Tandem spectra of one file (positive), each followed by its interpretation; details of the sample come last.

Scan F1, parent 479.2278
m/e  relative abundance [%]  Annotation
87.0500  2.4
89.0600  2.2
107.0492  100.0  C7H7O+
121.0648  2.5
131.0492  5.3  C9H7O+
133.0649  20.0  C9H9O+
145.0651  3.1
147.0806  9.5  C10H11O+
149.0599  5.8  C9H9O2+
157.0651  5.3  C11H9O+
159.0803  2.2
161.0961  5.1  C11H13O+
173.0601  5.8  C11H9O2+
187.1118  21.2  C13H15O+
211.1121  2.9
269.1017  2.4
281.1535  8.1  C19H21O2+
305.1540  2.6
347.1653  2.4
Interpretation: [M+H]+ of C25H34O9; a weak lead is OCC1OC(OC(CCc2ccc(O)cc2)CC(O)CCc2ccc(O)cc2)C(O)C(O)C1O or something close to it. Retention time: 180 s.
Chance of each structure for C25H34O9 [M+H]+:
- OCC1OC(OC(CCc2ccc(O)cc2)CC(O)CCc2ccc(O)cc2)C(O)C(O)C1O (0.60)
- OCC1OC(OC(CCCCc2ccc(O)c(O)c2)CCc2ccc(O)cc2)C(O)C(O)C1O (0.05)
- none of these (0.35)

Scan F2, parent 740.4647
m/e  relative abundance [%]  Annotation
73.0652  2.4
87.0443  17.3  C4H7O2+
89.0599  100.0  C4H9O2+ (*CCOCCO)
107.0703  2.3
117.0911  2.4
131.0704  5.3  C6H11O3+
133.0860  53.1  C6H13O3+ (*CCOCCOCCO)
175.0968  2.5
177.1124  12.5  C8H17O4+ (*CCOCCOCCOCCO)
Interpretation: Likely HO-PEG16-OH, OCCOCCOCCOCCOCCOCCOCCOCCOCCOCCOCCOCCOCCOCCOCCOCCO (C32H66O17, [M+NH4]+). Class: Organooxygen compounds. Retention time: 177 s.
Chance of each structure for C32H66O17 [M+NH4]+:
- HO-PEG16-OH, OCCOCCOCCOCCOCCOCCOCCOCCOCCOCCOCCOCCOCCOCCOCCOCCO (0.84)
- none of these (0.16)

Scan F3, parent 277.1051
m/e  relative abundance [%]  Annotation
67.0546  2.7  C5H7+
69.0702  2.5  C5H9+
81.0700  4.5  C6H9+
85.0649  2.2  C5H9O+
93.0701  4.6  C7H9+
95.0605  2.2
95.0856  3.6  C7H11+
97.0649  2.4  C6H9O+
105.0700  3.0  C8H9+
107.0855  4.3  C8H11+
109.0647  4.2  C7H9O+
109.1012  8.6  C8H13+
111.0805  2.2  C7H11O+
119.0857  4.2  C9H11+
121.1012  3.9  C9H13+
123.0803  4.2  C8H11O+
125.0599  18.3  C7H9O2+
133.1013  5.9  C10H13+
135.0803  7.0  C9H11O+
137.0965  5.6  C9H13O+
139.0754  2.8  C8H11O2+
145.1013  2.5  C11H13+
147.1168  6.4  C11H15+
149.0964  3.5  C10H13O+
151.0390  7.0  C8H7O3+
157.1016  3.6  C12H13+
159.1172  4.1  C12H15+
161.0966  3.5  C11H13O+
173.1330  2.5
191.1067  3.4  C12H15O2+ (CH3NaO3 lost)
199.1487  3.5
201.1283  2.1
233.1844  7.1
241.1584  2.5
259.1700  7.6
277.1051  100.0  precursor
Interpretation: Ion C13H18NaO5+, likely [M+Na]+ of C13H18O5; structure open. Retention time: 188 s.

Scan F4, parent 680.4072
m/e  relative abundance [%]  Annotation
73.0288  100.0  C3H5O2+
79.0546  4.1  C6H7+
81.0338  5.6  C5H5O+
81.0702  2.4
83.0494  5.7  C5H7O+
87.0442  12.2  C4H7O2+
89.0599  81.1  C4H9O2+
90.0635  4.9
97.0647  3.0
99.0440  2.6
117.0551  3.3
117.0701  3.3
121.0651  3.0
131.0704  2.8
131.0860  3.4
133.0859  44.7  C6H13O3+
134.0894  3.5
175.0978  3.4
177.1122  6.7  C8H17O4+
187.2319  2.8
205.1075  8.2  C9H17O5+
208.9442  2.8
348.9435  2.4
416.6777  3.0
Interpretation: Ion C29H62NO16+, likely [M+NH4]+ of C29H58O16; structure open. Class: Carboxylic acids and derivatives. Retention time: 185 s.
Chance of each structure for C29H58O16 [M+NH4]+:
- O=COCCOCCOCCOCCOCCOCCOCCOCCOCCOCCOCCOCCOCCOCCO (in silico) (0.18)
- O=C(O)CCOCCOCCOCCOCCOCCOCCOCCOCCOCCOCCOCCOCCOCCO (0.07)
- COC(=O)COCCOCCOCCOCCOCCOCCOCCOCCOCCOCCOCCOCCOCCO (0.04)
- none of these (0.71)

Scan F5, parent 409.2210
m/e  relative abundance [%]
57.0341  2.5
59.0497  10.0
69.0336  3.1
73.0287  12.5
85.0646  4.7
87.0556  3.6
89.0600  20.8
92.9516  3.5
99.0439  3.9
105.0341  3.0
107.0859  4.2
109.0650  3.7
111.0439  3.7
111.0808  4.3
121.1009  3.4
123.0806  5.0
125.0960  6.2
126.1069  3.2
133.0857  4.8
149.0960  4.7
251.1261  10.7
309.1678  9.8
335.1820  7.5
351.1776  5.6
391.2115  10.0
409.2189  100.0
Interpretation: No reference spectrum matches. Ranked ion formulas (unconfirmed): C20H34NaO7+ 0.37. Precursor loses H2O to 391.2115. By mass alone: 149.0960 C10H13O+, 125.0960 C8H13O+, 123.0806 C8H11O+, 121.1009 C9H13+, 111.0808 C7H11O+, 111.0439 C6H7O2+, 109.0650 C7H9O+, 107.0859 C8H11+, 99.0439 C5H7O2+, 89.0600 C4H9O2+, 87.0556 C3H7N2O+, 85.0646 C5H9O+, 73.0287 C3H5O2+, 69.0336 C4H5O+, 59.0497 C3H7O+, 57.0341 C3H5O+. Possible markers: 89.0600 (polyethylene glycol unit). Retention time: 192 s.

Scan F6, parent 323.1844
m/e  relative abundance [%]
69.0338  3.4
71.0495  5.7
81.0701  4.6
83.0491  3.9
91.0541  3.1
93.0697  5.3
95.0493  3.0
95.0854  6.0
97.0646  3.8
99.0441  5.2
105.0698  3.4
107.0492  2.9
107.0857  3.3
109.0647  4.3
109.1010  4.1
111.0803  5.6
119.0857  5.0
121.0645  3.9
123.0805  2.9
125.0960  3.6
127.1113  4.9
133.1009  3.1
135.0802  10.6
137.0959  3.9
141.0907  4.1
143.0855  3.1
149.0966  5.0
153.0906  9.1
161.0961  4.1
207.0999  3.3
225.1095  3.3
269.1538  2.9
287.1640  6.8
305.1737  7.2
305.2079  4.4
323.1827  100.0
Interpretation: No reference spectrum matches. No confident formula. Precursor loses H2O to 305.1737, 2 H2O to 287.1640, 3 H2O to 269.1538. By mass alone: 149.0966 C10H13O+, 143.0855 C11H11+, 137.0959 C9H13O+, 133.1009 C10H13+, 125.0960 C8H13O+, 123.0805 C8H11O+, 119.0857 C9H11+, 111.0803 C7H11O+, 109.1010 C8H13+, 109.0647 C7H9O+, 107.0857 C8H11+, 107.0492 C7H7O+, 105.0698 C8H9+, 99.0441 C5H7O2+, 97.0646 C6H9O+, 95.0854 C7H11+, 95.0493 C6H7O+, 93.0697 C7H9+, 91.0541 C7H7+, 83.0491 C5H7O+, 81.0701 C6H9+, 71.0495 C4H7O+, 69.0338 C4H5O+. Possible markers: 91.0541 (benzyl or tropylium). Retention time: 194 s.

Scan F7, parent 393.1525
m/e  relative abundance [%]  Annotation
55.0549  1.2  C4H7+
83.0493  1.6  C5H7O+
85.0650  1.5  C5H9O+
89.0598  3.2  C4H9O2+
93.0698  2.1  C7H9+
95.0493  1.4  C6H7O+
95.0861  1.3  C7H11+
99.0441  2.6  C5H7O2+
105.0339  1.5  C7H5O+
107.0857  2.1  C8H11+
109.0650  3.0  C7H9O+
109.1017  1.8  C8H13+
121.0652  1.6  C8H9O+
121.1012  1.4  C9H13+
123.0801  1.8  C8H11O+
125.0597  1.4  C7H9O2+
125.0961  3.4  C8H13O+
129.0523  12.1  C4H10NaO3+
133.0864  1.7  C6H13O3+
133.1008  1.9  C10H13+
145.1013  1.9  C11H13+
149.0598  5.7  C9H9O2+
149.0967  1.8  C10H13O+
153.0923  1.3
163.1115  1.5  C11H15O+
189.1269  1.7  C13H17O+
205.1218  2.2  C13H17O2+
234.1961  1.3
235.0949  2.3  C11H16NaO4+
277.0692  11.9  C12H14NaO6+
277.1024  2.1
293.1378  1.8  C16H21O5+
335.1815  4.6
375.2145  4.3
375.2570  1.9
393.1520  100.0  precursor
Interpretation: Tentative composition C18H26NaO8+. Retention time: 194 s.

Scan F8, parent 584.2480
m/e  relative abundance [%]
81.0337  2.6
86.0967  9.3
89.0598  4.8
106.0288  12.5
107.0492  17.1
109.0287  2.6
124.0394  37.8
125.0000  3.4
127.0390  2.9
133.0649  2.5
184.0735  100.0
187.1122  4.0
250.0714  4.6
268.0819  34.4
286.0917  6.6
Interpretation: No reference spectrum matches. Ranked ion formulas (unconfirmed): C31H38NO10+ 0.11. By mass alone: 124.0394 C6H6NO2+, 107.0492 C7H7O+, 86.0967 C5H12N+. Retention time: 196 s.

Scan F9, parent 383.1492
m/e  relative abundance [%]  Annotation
71.0496  8.9  C4H7O+
87.0443  14.9  C4H7O2+
89.0600  80.3
90.0633  11.9
99.0443  12.4  C5H7O2+
105.0699  9.2  C8H9+
123.0418  43.4
125.0581  8.8
133.0861  26.6
164.0813  11.6
183.1006  9.4
207.0997  9.4
225.1101  25.3
231.0806  11.6  C17H11O+
248.0837  16.7  C17H12O2+•
263.1060  18.7  C18H15O2+
265.1414  10.6
267.1205  52.1
276.0796  12.5
290.0959  8.7
291.1025  31.6  C19H15O3+ (C3H8O3 lost)
309.1667  8.9
315.0878  9.8  C17H15O6+ (C5H8 lost)
319.0975  13.6  C20H15O4+ (C2H8O2 lost)
323.1286  22.1  C20H19O4+ (C2H4O2 lost)
323.1823  37.9
325.1633  13.7
330.1101  22.1  C18H18O6+•
336.0996  12.6  C20H16O5+•
337.1072  24.1  C20H17O5+ (C2H6O lost)
351.1239  62.2  C21H19O5+ (CH4O lost)
352.1317  27.2  C21H20O5+•
353.1031  13.6  C20H17O6+ (C2H6 lost)
365.1958  40.9
368.1253  24.6  C21H20O6+•
383.1539  100.0  precursor
Interpretation: Tentative composition C22H23O6+. Retention time: 176 s.

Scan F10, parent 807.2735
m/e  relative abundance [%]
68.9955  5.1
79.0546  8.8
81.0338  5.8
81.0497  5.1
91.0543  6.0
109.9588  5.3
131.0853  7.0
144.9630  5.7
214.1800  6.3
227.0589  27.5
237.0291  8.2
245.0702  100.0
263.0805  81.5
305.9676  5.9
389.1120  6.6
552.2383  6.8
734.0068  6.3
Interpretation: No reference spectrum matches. No confident formula. By mass alone: 131.0853 C10H11+, 91.0543 C7H7+, 81.0338 C5H5O+, 79.0546 C6H7+. Retention time: 176 s.

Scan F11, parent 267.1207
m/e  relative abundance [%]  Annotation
69.0341  5.4  C4H5O+
71.0495  7.5  C4H7O+
85.0651  10.6  C5H9O+
93.0698  4.5  C7H9+
95.0493  5.3  C6H7O+
95.0855  6.4  C7H11+
97.0649  15.5  C6H9O+
99.0440  5.7  C5H7O2+
101.0598  3.6  C5H9O2+
105.0336  12.3  C7H5O+
105.0701  4.7  C8H9+
107.0856  7.2  C8H11+
109.0649  7.7  C7H9O+
109.1013  4.2  C8H13+
111.0807  9.5  C7H11O+
119.0858  4.8  C9H11+
121.0647  4.4  C8H9O+
121.1013  3.8  C9H13+
123.0806  7.2  C8H11O+
127.1122  10.0  C8H15O+
135.0807  4.4  C9H11O+
135.1167  3.9  C10H15+
145.1019  5.3  C11H13+
147.1171  3.8  C11H15+
151.1118  7.9  C10H15O+
153.1281  4.9  C10H17O+
155.1071  6.6  C9H15O2+
163.1116  13.8  C11H15O+
169.1230  8.5  C10H17O2+ (C2H3NaO3 lost)
181.1224  56.6  C11H17O2+ (CH3NaO3 lost)
191.1067  4.7  C12H15O2+ (H5NaO3 lost)
197.0117  4.9
209.1167  5.3  C12H17O3+ (H3NaO2 lost)
249.1484  10.6
249.1856  9.6
267.1208  100.0  precursor
Interpretation: Ion C12H20NaO5+, likely [M+Na]+ of C12H20O5; structure open. A better scan would help confirm this. Retention time: 182 s.

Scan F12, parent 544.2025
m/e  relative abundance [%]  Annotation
81.0337  4.8  C5H5O+
87.0444  3.9
87.0498  9.9
89.0599  10.3  C4H9O2+
91.9367  2.4
102.9103  2.5
120.8478  2.3
133.0861  5.2  C6H13O3+
139.1127  2.9
153.0555  4.1  C8H9O3+
155.0709  3.7
181.0498  100.0  C9H9O4+
185.0820  25.8  C9H13O4+
199.0606  8.9  C9H11O5+
325.0949  2.8
343.1040  3.5
455.8534  3.2
Interpretation: [M+NH4]+ of C24H30O13; a weak lead is COc1cc(C(=O)OCC2OC(Oc3cc(OC)c(OC)c(OC)c3)C(O)C(O)C2O)cc(OC)c1O or something close to it. Class: Tannins. Retention time: 187 s.
Chance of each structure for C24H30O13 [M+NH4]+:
- COc1cc(C(=O)OCC2OC(Oc3cc(OC)c(OC)c(OC)c3)C(O)C(O)C2O)cc(OC)c1O (0.38)
- none of these (0.62)

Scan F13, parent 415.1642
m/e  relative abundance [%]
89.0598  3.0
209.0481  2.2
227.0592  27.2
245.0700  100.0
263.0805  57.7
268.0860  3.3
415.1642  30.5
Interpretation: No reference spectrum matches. No confident formula. Retention time: 176 s.

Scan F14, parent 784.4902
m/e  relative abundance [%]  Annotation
73.0652  2.2
87.0442  19.2  C4H7O2+
89.0598  100.0  C4H9O2+ (*CCOCCO)
117.0912  2.5
131.0703  5.4  C6H11O3+
133.0860  51.3  C6H13O3+ (*CCOCCOCCO)
175.0963  2.6
177.1124  13.7  C8H17O4+ (*CCOCCOCCOCCO)
Interpretation: Likely HO-PEG17-OH, OCCOCCOCCOCCOCCOCCOCCOCCOCCOCCOCCOCCOCCOCCOCCOCCOCCO (C34H70O18, [M+NH4]+). Class: Organooxygen compounds. Retention time: 180 s.
Chance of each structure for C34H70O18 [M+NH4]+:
- HO-PEG17-OH, OCCOCCOCCOCCOCCOCCOCCOCCOCCOCCOCCOCCOCCOCCOCCOCCOCCO (0.87)
- none of these (0.13)

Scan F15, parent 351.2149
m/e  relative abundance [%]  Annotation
59.0497  0.6  C3H7O+
81.0701  1.1  C6H9+
83.0492  0.6  C5H7O+
85.0648  0.8  C5H9O+
89.0599  2.4
93.0701  1.1  C7H9+
95.0855  0.9  C7H11+
97.0649  0.8  C6H9O+
99.0440  0.9  C5H7O2+
101.0597  0.7  C5H9O2+
105.0700  0.7  C8H9+
107.0859  0.8  C8H11+
109.0649  0.8  C7H9O+
123.0416  1.8  C5H8NaO2+
125.0597  0.7  C7H9O2+
125.0960  0.6  C8H13O+
133.0860  0.7
133.1010  0.9  C10H13+
135.0821  0.7
135.1162  0.8  C10H15+
147.1163  0.7  C11H15+
149.0963  1.0  C10H13O+
153.0920  0.7  C9H13O2+
163.1115  0.9  C11H15O+
165.1270  0.7  C11H17O+
167.0685  0.9  C7H12NaO3+
207.1357  1.8  C11H20NaO2+
235.0943  6.7  C11H16NaO4+
293.1376  2.2
293.1721  13.3  C15H26NaO4+ (C3H6O lost)
293.2050  0.8
310.7601  0.6
319.1380  1.1
333.1685  1.7
333.2040  5.4  C18H30NaO4+ (H2O lost)
351.2151  100.0  precursor
Interpretation: Ion C18H32NaO5+, likely [M+Na]+ of C18H32O5; structure open. Retention time: 187 s.

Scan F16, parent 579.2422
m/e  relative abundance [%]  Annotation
59.0497  1.6  C3H7O+
63.0765  1.3
81.0337  2.5  C5H5O+
83.0495  1.9  C5H7O+
87.1023  1.6
89.0599  2.5  C4H9O2+
107.0105  10.8  C4H4NaO2+
133.0264  2.7  C6H6NaO2+
141.0521  2.7  C5H10NaO3+
162.0661  1.7
167.0704  3.1  C9H11O3+
175.0729  1.7  C9H12NaO2+
190.1697  1.6
200.1127  1.8
204.0763  6.0  C10H13NaO3+•
205.0836  11.9  C10H14NaO3+
279.1192  2.9
295.1162  4.7  C13H20NaO6+
305.1001  5.5  C14H18NaO6+
312.9576  1.7
323.1108  19.5  C14H20NaO7+
339.1068  3.1  C16H19O8+
341.1214  5.3  C14H22NaO8+
347.1682  4.3  C14H28NaO8+
397.1492  4.4  C19H25O9+
422.7781  2.0
579.2420  100.0  precursor
Interpretation: Ion C27H40NaO12+, likely [M+Na]+ of C27H40O12; structure open. Retention time: 178 s.

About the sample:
Sample origin: Homo sapiens
Acquired on: Q Exactive
This injection: clinical group: Staphylococcus aureus device infection; material: skin swab; time: day 6; extract: ethanol-water (1:1); treatment: bacteriophage therapy with antibiotics; method: C18 reverse phase, positive ESI, Q Exactive
Project: Bacteriophage
